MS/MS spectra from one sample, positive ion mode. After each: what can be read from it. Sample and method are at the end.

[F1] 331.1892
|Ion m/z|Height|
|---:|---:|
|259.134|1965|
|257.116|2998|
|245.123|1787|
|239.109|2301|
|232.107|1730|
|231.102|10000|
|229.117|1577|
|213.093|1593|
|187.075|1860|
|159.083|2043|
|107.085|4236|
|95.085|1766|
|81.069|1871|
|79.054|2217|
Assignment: Tentative composition C20H27O4+. It comes off at 12.4 min.
Ranked candidates for C20H26O4 [M+H]+: Cannabichromevarinic acid, CCCc1cc2c(c(O)c1C(=O)O)C=CC(C)(CCC=C(C)C)O2 16% | CCCc1cc(O)c2c(c1C(=O)O)OC(C)(CCC=C(C)C)C=C2 5% | CC(C)C1=CC2=C(C(=O)C1=O)C13COC2CC1C(C)(C)CC(O)C3 3% | CC(C)C1=C(O)C2=CC(=O)C3C(C)(C)CCCC3(C)C2=C(O)C1=O 3% | other 73%
Peak formulas, by exact mass: 259.134: C16H19O3+ (loss of C4H8O) | 257.116: C16H17O3+ (loss of C4H10O) | 231.102: C14H15O3+ | 213.093: C14H13O2+ | 187.075: C12H11O2+ | 107.085: C8H11+ | 95.085: C7H11+ | 81.069: C6H9+ | 79.054: C6H7+

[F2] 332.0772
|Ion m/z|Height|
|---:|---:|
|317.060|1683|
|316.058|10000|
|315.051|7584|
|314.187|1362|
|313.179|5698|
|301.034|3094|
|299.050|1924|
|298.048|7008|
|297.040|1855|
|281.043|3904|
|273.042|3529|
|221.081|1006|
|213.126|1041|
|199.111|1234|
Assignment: Tentative composition C16H14NO7+. It comes off at 10.0 min.
Peak formulas, by exact mass: 315.051: C16H11O7+ (loss of NH3) | 301.034: C15H9O7+ (loss of CH5N) | 297.040: C16H9O6+ (loss of H2O + NH3) | 273.042: C14H9O6+ (loss of C2H5NO)

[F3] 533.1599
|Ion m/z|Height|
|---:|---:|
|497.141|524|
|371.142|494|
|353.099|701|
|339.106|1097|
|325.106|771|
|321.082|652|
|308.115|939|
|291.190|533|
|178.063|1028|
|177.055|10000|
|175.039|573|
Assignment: Likely formula C26H28O12 ([M+H]+, ion C26H29O12+). Class: Cinnamic acids and derivatives. This scan alone may not settle the call. It comes off at 6.1 min.
Peak formulas, by exact mass: 497.141: C26H25O10+ (loss of 2 H2O) | 353.099: C20H17O6+ | 339.106: C16H19O8+ | 325.106: C19H17O5+ | 321.082: C12H17O10+ | 177.055: C10H9O3+ | 175.039: C10H7O3+

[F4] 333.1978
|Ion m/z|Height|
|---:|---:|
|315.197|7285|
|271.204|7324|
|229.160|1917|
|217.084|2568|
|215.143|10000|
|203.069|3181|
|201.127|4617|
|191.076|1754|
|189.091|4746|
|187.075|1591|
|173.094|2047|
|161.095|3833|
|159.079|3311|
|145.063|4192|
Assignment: Probably not a sample metabolite as such: calcium adduct ion, CaC18H31NO2+. It comes off at 13.7 min.

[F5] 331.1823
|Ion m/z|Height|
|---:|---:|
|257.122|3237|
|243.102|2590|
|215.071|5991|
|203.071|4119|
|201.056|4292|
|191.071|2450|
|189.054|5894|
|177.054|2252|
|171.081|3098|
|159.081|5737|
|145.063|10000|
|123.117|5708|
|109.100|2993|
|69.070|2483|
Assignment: Probably not a sample metabolite as such: calcium adduct ion, CaC15H31O5+. It comes off at 12.6 min.

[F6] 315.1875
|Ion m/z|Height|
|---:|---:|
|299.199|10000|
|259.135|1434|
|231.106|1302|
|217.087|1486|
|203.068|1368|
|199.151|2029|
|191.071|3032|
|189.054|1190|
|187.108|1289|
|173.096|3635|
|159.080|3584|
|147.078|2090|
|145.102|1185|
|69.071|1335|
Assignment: Probably not a sample metabolite as such: calcium adduct ion, CaC18H29NO+. It comes off at 12.3 min.

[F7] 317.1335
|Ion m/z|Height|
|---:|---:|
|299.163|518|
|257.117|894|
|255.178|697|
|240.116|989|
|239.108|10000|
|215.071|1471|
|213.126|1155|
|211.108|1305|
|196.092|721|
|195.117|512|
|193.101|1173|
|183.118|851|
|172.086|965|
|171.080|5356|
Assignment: Tentative composition C16H22NaO5+. The call may need more than this one scan. It comes off at 11.5 min.
Peak formulas, by exact mass: 239.108: C16H15O2+ (loss of H7NaO3) | 215.071: C13H11O3+ | 211.108: C13H16NaO+ | 195.117: C15H15+ | 193.101: C15H13+ | 183.118: C14H15+

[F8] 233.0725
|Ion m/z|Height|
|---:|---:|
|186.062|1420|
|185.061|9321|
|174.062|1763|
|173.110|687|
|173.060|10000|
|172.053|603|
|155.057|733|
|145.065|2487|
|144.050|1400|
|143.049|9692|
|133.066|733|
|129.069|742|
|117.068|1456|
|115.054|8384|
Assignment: Probably not a sample metabolite as such: calcium adduct ion, CaC8H17O5+. It comes off at 13.5 min.

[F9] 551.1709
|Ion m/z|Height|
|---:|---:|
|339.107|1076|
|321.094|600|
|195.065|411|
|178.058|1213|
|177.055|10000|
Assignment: Tentative composition C26H31O13+. This ion alone may not settle the call. It comes off at 6.1 min.
Peak formulas, by exact mass: 339.107: C16H19O8+ | 321.094: C16H17O7+ | 195.065: C10H11O4+ | 177.055: C10H9O3+

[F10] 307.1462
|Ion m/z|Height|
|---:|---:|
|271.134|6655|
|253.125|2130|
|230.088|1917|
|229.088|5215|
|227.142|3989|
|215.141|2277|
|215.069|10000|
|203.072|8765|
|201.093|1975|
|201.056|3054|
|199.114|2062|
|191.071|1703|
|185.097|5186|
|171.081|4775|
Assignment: Probably not a sample metabolite as such: calcium adduct ion, CaC15H25NO3+. It comes off at 9.7 min.

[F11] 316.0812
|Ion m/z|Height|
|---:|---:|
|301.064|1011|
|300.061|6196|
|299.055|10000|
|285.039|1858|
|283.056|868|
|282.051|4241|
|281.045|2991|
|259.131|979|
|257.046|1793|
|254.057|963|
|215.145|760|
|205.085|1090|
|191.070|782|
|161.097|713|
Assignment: Tentative composition C16H14NO6+. It comes off at 12.7 min.
Peak formulas, by exact mass: 299.055: C16H11O6+ (loss of NH3) | 285.039: C15H9O6+ (loss of CH5N) | 281.045: C16H9O5+ (loss of H2O + NH3) | 257.046: C14H9O5+ (loss of C2H5NO) | 191.070: C11H11O3+

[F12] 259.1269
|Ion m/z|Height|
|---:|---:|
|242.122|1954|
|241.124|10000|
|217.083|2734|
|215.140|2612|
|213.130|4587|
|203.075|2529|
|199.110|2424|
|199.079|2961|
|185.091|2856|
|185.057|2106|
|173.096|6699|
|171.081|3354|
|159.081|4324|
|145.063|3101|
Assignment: Probably not a sample metabolite as such: calcium adduct ion, CaC12H22NONa+. It comes off at 12.9 min.

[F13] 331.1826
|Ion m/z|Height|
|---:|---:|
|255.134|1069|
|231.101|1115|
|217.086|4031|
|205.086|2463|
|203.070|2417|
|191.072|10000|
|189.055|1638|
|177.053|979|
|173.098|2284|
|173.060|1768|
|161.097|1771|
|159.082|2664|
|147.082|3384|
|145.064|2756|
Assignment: Probably not a sample metabolite as such: calcium adduct ion, CaC15H31O5+. It comes off at 13.5 min.

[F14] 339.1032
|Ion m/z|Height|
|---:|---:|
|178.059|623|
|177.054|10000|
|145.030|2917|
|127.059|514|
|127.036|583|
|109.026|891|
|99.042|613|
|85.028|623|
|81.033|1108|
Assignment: [M+H-H2O]+ of C16H20O9; a weak lead is HY-N2723, COc1cc(C=CC(=O)OCC2OC(O)C(O)C(O)C2O)ccc1O or something close to it. Class: Cinnamic acids and derivatives. It comes off at 5.2 min.
Ranked candidates for C16H20O9 [M+H-H2O]+: HY-N2723, COc1cc(C=CC(=O)OCC2OC(O)C(O)C(O)C2O)ccc1O 10% | Feruloyl Hexoside, COc1cc(C=CC(=O)OC2OC(CO)C(O)C(O)C2O)ccc1O 10% | other 80%
Peak formulas, by exact mass: 177.054: C10H9O3+ | 145.030: C9H5O2+ | 85.028: C4H5O2+ | 81.033: C5H5O+

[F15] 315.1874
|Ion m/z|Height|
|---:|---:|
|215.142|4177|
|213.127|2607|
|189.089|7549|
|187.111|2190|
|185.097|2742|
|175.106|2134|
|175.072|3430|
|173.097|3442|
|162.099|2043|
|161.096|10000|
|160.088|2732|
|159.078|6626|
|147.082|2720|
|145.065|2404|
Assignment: Probably not a sample metabolite as such: calcium adduct ion, CaC15H31O4+. It comes off at 13.9 min.

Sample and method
Organism: Eremophila mitchellii
MS platform: micrOTOF-Q II
Study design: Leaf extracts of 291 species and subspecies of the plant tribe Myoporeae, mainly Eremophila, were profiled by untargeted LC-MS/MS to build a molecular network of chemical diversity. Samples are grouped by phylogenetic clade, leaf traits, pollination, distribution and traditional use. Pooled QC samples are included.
Phylogenetic clade: h
Setting: widespread
Material: leaf extract
Project: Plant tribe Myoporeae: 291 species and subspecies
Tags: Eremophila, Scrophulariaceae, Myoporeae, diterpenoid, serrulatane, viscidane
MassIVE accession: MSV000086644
